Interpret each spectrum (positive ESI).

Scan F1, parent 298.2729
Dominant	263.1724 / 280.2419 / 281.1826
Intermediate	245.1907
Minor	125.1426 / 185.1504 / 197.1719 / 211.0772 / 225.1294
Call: Composition C18H36NO2+; not identified further. A better scan would help confirm this. Some main peaks are unassigned, so the spectrum may be mixed. RT = 906 s

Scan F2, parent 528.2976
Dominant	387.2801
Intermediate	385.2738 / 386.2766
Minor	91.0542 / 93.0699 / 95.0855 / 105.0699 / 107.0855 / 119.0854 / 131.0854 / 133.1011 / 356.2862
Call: Neutral losses: C2H8NO4P to 387.2801. Ion formula probably C27H45NO7P+. The selected precursor is its M+2 isotope peak. RT = 871 s

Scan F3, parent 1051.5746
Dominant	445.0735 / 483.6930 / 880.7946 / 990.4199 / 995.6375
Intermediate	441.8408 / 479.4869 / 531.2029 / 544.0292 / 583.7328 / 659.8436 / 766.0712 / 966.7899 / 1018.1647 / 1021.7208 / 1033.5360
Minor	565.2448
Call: Ion formula probably C50H87N2O21+. Some main peaks are unassigned, so the spectrum may be mixed. RT = 874 s

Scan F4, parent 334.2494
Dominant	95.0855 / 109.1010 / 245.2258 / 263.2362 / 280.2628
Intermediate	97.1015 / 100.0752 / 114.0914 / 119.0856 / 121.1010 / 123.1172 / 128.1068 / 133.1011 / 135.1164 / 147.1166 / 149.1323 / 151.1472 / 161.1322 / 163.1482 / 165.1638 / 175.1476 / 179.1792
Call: Low-mass fragments fit 133.1011 C10H13+, 109.1010 C8H13+, 95.0855 C7H11+. RT = 900 s

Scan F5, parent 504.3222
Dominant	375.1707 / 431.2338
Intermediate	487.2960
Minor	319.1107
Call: Neutral losses: NH3 to 487.2960. Ion formula probably C29H47NO4P+. RT = 849 s.
Candidates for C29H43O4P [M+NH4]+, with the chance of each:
  CC(C)(C)c1cc2c(c(C(C)(C)C)c1)OP(=O)(O)Oc1c(cc(C(C)(C)C)cc1C(C)(C)C)C2, p=0.47
  something else, p=0.53

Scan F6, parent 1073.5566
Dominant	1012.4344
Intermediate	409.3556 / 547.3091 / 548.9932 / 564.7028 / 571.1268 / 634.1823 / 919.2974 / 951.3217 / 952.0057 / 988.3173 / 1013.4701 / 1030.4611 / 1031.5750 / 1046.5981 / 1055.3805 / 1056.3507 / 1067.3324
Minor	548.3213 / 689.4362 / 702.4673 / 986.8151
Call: Ion formula probably C54H88N2NaO14P2+. Another ion of the same compound would help confirm this. Some main peaks are unassigned, so the spectrum may be mixed. RT = 896 s

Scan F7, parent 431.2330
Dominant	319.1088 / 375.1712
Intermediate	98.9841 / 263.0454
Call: Neutral losses: C4H8 to 375.1712. Candidate ion formulas, none certain: C25H36O4P+, score 0.37. RT = 851 s

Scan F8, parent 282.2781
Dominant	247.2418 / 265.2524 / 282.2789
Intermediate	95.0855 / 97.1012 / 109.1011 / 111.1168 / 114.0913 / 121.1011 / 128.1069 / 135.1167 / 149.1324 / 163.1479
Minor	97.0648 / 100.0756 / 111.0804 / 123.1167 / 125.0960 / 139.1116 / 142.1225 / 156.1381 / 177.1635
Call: Neutral losses: NH3 to 265.2524, H2O + NH3 to 247.2418. Assigned ions: 265.2524 C18H33O+, 247.2418 C18H31+, 135.1167 C10H15+, 97.1012 C7H13+. A weak lead: FA 18:1 amide, C18H35NO, [M+H]+. RT = 899 s

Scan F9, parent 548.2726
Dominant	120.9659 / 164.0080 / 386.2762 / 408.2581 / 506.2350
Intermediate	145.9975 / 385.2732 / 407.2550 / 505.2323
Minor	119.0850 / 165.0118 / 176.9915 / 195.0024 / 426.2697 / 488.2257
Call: Neutral losses: C2H8NO4P to 407.2550. Peaks explained: 505.2323 C25H39NaO7P+, 385.2732 C25H37O3+, 164.0080 C2H8NNaO4P+, 145.9975 C2H6NNaO3P+. Composition C27H44NNaO7P+; not identified further. RT = 888 s

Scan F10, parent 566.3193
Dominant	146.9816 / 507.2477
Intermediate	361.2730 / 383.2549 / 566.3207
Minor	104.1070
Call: Neutral losses: C3H9N to 507.2477. Fragments: 507.2477 C25H41NaO7P+, 361.2730 C23H37O3+, 146.9816 C2H5NaO4P+. Probably LPC 20:4, C28H50NO7P, as [M+Na]+. RT = 860 s

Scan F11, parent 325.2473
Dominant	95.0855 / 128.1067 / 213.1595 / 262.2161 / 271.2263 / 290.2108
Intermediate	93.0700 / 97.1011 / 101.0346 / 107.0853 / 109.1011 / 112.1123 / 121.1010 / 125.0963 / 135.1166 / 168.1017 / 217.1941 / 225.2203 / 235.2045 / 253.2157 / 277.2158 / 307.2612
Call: Neutral losses: H2O + NH3 to 290.2108. Fragment formulas: 290.2108 C18H28NO2+, 271.2263 C16H31O3+, 262.2161 C17H28NO+, 213.1595 C11H21N2O2+. Ion formula probably C18H33N2O3+. RT = 906 s

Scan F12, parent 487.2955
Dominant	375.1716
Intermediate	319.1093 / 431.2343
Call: Neutral losses: C4H8 to 431.2343. Peaks explained: 431.2343 C25H36O4P+, 375.1716 C21H28O4P+, 319.1093 C17H20O4P+. [M+H]+ of C29H43O4P; best candidate, uncertain: CC(C)(C)c1cc2c(c(C(C)(C)C)c1)OP(=O)(O)Oc1c(cc(C(C)(C)C)cc1C(C)(C)C)C2. Likely class: Organic phosphoric acids and derivatives. RT = 850 s.
Candidates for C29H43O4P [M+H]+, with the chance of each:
  CC(C)(C)c1cc2c(c(C(C)(C)C)c1)OP(=O)(O)Oc1c(cc(C(C)(C)C)cc1C(C)(C)C)C2, p=0.54
  CC(C)(C)c1ccc2c(C(C)(C)C)c1Cc1c(C(C)(C)C)ccc(c1C(C)(C)C)OP(=O)(O)O2, p=0.04
  COP1(=O)Oc2c(cc(C(C)(C)C)cc2C(C)(C)C)-c2cc(C(C)(C)C)cc(C(C)(C)C)c2O1, p=0.04
  CC(C)(C)c1cc2c(c(C(C)(C)C)c1)Cc1c(cc(C(C)(C)C)cc1C(C)(C)C)OP(=O)(O)O2, p=0.04
  something else, p=0.34

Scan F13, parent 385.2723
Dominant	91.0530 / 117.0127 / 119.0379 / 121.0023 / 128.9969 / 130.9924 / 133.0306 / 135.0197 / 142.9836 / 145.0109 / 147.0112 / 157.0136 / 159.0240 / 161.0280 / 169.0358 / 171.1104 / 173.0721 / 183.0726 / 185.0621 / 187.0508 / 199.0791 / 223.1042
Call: Composition C25H37O3+; not identified further. A better scan would help confirm this. Some main peaks are unassigned, so the spectrum may be mixed. RT = 873 s

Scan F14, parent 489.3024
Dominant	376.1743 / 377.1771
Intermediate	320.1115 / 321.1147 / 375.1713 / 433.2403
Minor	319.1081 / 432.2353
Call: Neutral losses: C4H8 to 433.2403. Ion formula probably C29H44O4P+. The selected precursor is its M+2 isotope peak. RT = 866 s

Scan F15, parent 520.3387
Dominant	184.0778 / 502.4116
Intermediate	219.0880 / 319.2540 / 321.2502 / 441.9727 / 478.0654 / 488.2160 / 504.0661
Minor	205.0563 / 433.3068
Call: Ion formula probably C26H51NO7P+. Some main peaks are unassigned, so the spectrum may be mixed. RT = 865 s

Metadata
Sample origin: Mus musculus
MS platform: LTQ Orbitrap Velos
This injection: strain: C57BL/6J; material: brain cortex; treatment: wild-type West Nile virus; method: LC-MS/MS lipidomics, positive mode, C18 150 mm; time: 6 days; extract: MPLEx chloroform/methanol, lipid phase
Data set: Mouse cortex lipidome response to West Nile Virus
Keywords: omics, lipidomics, WNV
MassIVE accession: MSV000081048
